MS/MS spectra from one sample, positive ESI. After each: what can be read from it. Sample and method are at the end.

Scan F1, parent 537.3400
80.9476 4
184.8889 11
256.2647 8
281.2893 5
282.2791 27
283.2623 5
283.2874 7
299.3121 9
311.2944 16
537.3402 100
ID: The ion is C28H50NaO8+. This ion alone may not settle the call. It comes off at 9.4 min.

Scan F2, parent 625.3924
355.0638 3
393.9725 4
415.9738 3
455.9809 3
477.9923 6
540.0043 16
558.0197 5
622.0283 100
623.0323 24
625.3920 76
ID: Tentative composition C32H58NaO10+. This ion alone may not settle the call. Much of the strong signal is not assigned to this ion. It comes off at 11.3 min.

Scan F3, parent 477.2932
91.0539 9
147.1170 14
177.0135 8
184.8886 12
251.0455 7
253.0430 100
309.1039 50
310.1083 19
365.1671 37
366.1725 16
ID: Small ions: 147.1170 C11H15+, 91.0539 C7H7+. It comes off at 9.5 min.

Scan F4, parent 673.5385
145.1006 11 "C11H13+"
245.1524 14 "C16H21O2+"
309.2570 43 "C23H33+"
310.2622 12
337.2528 30 "C24H33O+"
338.2559 14
355.2615 100 "C24H35O2+"
356.2660 29
373.2712 9 "C24H37O3+"
670.4212 10
ID: The ion is C42H73O6+. A better scan would help confirm this. Estimated probability 0.92. It comes off at 9.3 min.

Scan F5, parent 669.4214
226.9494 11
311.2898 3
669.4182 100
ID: Tentative composition C34H62NaO11+. This ion alone may not settle the call. It comes off at 11.9 min.

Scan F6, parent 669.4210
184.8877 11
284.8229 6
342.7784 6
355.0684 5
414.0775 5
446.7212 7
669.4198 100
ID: Tentative composition C34H62NaO11+. This ion alone may not settle the call. It comes off at 9.4 min.

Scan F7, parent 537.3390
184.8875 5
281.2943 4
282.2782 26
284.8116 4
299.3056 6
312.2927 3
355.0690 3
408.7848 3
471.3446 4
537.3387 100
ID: Tentative composition C28H50NaO8+. This ion alone may not settle the call. It comes off at 10.0 min.

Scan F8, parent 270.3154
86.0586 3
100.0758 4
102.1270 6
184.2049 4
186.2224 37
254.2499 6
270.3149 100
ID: The ion is C18H40N+. A better scan would help confirm this. It comes off at 10.6 min.

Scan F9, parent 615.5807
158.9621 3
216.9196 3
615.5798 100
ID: Reads as inorganic or metal-containing ion. A better scan would help confirm this. Estimated probability 0.78. It comes off at 11.6 min.

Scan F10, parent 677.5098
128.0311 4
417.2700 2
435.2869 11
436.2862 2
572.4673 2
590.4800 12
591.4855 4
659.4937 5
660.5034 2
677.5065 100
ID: C37H70N2NaO7+; most likely C37H70N2O7 as [M+Na]+. No structure assigned. It comes off at 10.0 min.

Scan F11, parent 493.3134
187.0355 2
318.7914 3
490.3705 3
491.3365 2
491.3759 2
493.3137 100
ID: Tentative composition C26H46NaO7+. This ion alone may not settle the call. It comes off at 10.8 min.

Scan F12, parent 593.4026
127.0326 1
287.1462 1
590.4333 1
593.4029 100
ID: Tentative composition C32H58NaO8+. It comes off at 7.7 min.

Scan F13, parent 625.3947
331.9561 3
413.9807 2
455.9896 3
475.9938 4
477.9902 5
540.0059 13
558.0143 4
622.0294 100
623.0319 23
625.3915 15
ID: Tentative composition C34H57O10+. The call may need more than this one scan. Much of the strong signal is not assigned to this ion. It comes off at 10.1 min.

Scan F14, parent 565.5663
281.2942 20 "C18H37N2+"
282.2796 100 "C18H36NO+"
283.2847 23
299.3057 28 "C18H39N2O+"
309.3261 17 "C20H41N2+"
310.3101 98 "C20H40NO+"
311.3149 22
327.3351 29 "C20H43N2O+"
328.3418 5
565.5599 8 "precursor"
ID: Likely N-[2-(hexadecanoylamino)ethyl]octadecanamide, CCCCCCCCCCCCCCCCCC(=O)NCCNC(=O)CCCCCCCCCCCCCCC or a close isomer (C36H72N2O2, [M+H]+). Class: Fatty Acyls. Estimated probability 0.73. It comes off at 9.4 min.
Chance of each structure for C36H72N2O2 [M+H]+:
  N-[2-(hexadecanoylamino)ethyl]octadecanamide, CCCCCCCCCCCCCCCCCC(=O)NCCNC(=O)CCCCCCCCCCCCCCC 73%
  other 27%

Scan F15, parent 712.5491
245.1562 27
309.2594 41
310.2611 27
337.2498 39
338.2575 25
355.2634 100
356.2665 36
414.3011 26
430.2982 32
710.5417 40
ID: Tentative composition C44H74NO6+. A better scan would help confirm this. It comes off at 10.0 min.

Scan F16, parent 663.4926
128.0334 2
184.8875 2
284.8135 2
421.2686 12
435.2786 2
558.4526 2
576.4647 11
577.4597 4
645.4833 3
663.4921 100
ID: The ion is C36H68N2NaO7+. A better scan would help confirm this. It comes off at 9.8 min.

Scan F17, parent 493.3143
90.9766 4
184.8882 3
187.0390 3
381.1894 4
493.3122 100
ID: Tentative composition C26H46NaO7+. This ion alone may not settle the call. It comes off at 11.9 min.

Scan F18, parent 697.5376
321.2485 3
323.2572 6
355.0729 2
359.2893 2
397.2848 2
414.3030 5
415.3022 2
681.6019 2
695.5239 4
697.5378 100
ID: Tentative composition C42H74NaO6+. It comes off at 9.6 min.

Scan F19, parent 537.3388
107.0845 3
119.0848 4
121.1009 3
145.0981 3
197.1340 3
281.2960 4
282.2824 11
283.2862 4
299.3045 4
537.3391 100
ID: Small ions: 121.1009 C9H13+, 119.0848 C9H11+, 107.0845 C8H11+. It comes off at 11.8 min.

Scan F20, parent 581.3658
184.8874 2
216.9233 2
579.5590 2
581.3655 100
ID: Tentative composition C30H54NaO9+. This ion alone may not settle the call. It comes off at 10.1 min.

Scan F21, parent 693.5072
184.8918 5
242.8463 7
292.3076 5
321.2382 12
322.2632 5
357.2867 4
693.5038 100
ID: The ion is C42H70NaO6+. This ion alone may not settle the call. It comes off at 9.4 min.

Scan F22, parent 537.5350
281.2945 19 "C18H37N2+"
282.2791 100 "C18H36NO+"
283.2818 21
284.2881 2
299.3054 20 "C18H39N2O+"
300.3098 4
537.5359 4 "precursor"
ID: [M+H]+ of C34H68N2O2; a weak lead is N-[2-(hexadecanoylamino)ethyl]hexadecanamide, CCCCCCCCCCCCCCCC(=O)NCCNC(=O)CCCCCCCCCCCCCCC or something close to it. Class: Fatty Acyls. Estimated probability 0.68. It comes off at 11.3 min.
Chance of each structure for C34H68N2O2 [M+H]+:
  N-[2-(hexadecanoylamino)ethyl]hexadecanamide, CCCCCCCCCCCCCCCC(=O)NCCNC(=O)CCCCCCCCCCCCCCC 68%
  other 32%

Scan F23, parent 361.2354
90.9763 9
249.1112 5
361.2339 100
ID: Tentative composition C20H34NaO4+. A better scan would help confirm this. It comes off at 11.3 min.

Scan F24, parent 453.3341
184.8879 7
187.0359 100 "C9H8NaO3+"
188.0398 10
274.8085 2
450.2894 11
451.2893 3
453.3340 12 "precursor"
ID: Tentative composition C28H46NaO3+. Estimated probability 0.58. It comes off at 9.9 min.
Chance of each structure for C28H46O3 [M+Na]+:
  Cc1c(O)cc2c(c1C=O)OC(C)(CCCC(C)CCCC(C)CCCC(C)C)CC2 11%
  Cc1cc(O)c(C=O)c2c1OC(C)(CCCC(C)CCCC(C)CCCC(C)C)CC2 10%
  CC(=O)c1c(O)ccc2c1OC(C)(CCCC(C)CCCC(C)CCCC(C)C)CC2 6%
  CC(=O)c1cc2c(cc1O)OC(C)(CCCC(C)CCCC(C)CCCC(C)C)CC2 4%
  other 69%

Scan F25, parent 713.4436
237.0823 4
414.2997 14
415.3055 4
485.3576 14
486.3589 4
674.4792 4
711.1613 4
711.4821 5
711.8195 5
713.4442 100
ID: Tentative composition C36H66NaO12+. This ion alone may not settle the call. It comes off at 10.3 min.

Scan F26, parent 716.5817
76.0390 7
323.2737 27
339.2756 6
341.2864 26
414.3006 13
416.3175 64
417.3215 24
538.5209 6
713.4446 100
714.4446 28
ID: Tentative composition C44H78NO6+. A better scan would help confirm this. It comes off at 9.7 min.

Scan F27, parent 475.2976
95.0855 4 "C7H11+"
251.0459 100 "C12H12O4P+"
252.0478 7
307.1106 59
308.1159 6
363.1711 56 "C20H28O4P+"
364.1762 23
ID: C28H44O4P+; most likely C28H43O4P as [M+H]+. No structure assigned. Class: Organic phosphoric acids and derivatives. Estimated probability 0.90. It comes off at 8.0 min.
Chance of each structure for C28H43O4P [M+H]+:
  bis(2,4-ditert-butylphenyl) hydrogen phosphate, CC(C)(C)c1ccc(OP(=O)(O)Oc2ccc(C(C)(C)C)cc2C(C)(C)C)c(C(C)(C)C)c1 30%
  bis(2,6-ditert-butylphenyl) hydrogen phosphate, CC(C)(C)c1cccc(C(C)(C)C)c1OP(=O)(O)Oc1c(C(C)(C)C)cccc1C(C)(C)C 7%
  CC(C)(C)CC(C)(C)c1ccc(OP(=O)(O)Oc2ccc(C(C)(C)CC(C)(C)C)cc2)cc1 4%
  bis(3,5-ditert-butylphenyl) hydrogen phosphate, CC(C)(C)c1cc(OP(=O)(O)Oc2cc(C(C)(C)C)cc(C(C)(C)C)c2)cc(C(C)(C)C)c1 3%
  other 56%

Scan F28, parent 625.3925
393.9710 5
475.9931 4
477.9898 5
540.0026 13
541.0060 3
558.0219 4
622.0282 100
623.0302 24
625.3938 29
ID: The ion is C32H58NaO10+. This ion alone may not settle the call. Much of the strong signal is not assigned to this ion. It comes off at 10.5 min.

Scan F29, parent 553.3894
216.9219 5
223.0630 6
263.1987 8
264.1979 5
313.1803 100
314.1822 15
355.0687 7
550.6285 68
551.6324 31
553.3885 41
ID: Tentative composition C30H58NaO5S+. It comes off at 9.8 min.

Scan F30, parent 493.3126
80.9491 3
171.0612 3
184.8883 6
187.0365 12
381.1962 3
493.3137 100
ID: Tentative composition C26H46NaO7+. This ion alone may not settle the call. It comes off at 9.8 min.

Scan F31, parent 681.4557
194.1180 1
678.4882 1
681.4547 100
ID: The ion is C36H66NaO10+. This ion alone may not settle the call. It comes off at 7.7 min.

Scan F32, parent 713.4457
541.4160 7
542.4213 10 "C34H56NO4+"
713.4459 100 "precursor"
ID: C37H62N4NaO8+; most likely C37H62N4O8 as [M+Na]+. No structure assigned. A better scan would help confirm this. Estimated probability 0.71. It comes off at 11.2 min.
Chance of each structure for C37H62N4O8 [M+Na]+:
  Veraguamide G, C=CCCCC1OC(=O)C(C(C)C)N(C)C(=O)C2CCCN2C(=O)C(C(C)CC)OC(=O)C(C(C)C)N(C)C(=O)C(C(C)C)N=C(O)C1C 42%
  other 58%

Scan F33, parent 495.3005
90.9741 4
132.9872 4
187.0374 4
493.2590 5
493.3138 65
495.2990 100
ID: Tentative composition C33H39N2O2+. A better scan would help confirm this. It comes off at 9.0 min.

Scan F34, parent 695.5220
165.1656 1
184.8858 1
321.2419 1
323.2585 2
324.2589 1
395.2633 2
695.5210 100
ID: Tentative composition C42H72NaO6+. A better scan would help confirm this. It comes off at 9.3 min.

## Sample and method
Organism: Homo sapiens
MS platform: maXis
Preparation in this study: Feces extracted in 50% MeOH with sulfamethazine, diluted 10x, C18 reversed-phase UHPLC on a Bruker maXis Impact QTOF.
Material: feces
Extract: 50% methanol
Clinical group: HIV infection with opioid and methamphetamine addiction
Method: C18 RP-UHPLC, Bruker maXis Impact
Treatment: no buffer
Study: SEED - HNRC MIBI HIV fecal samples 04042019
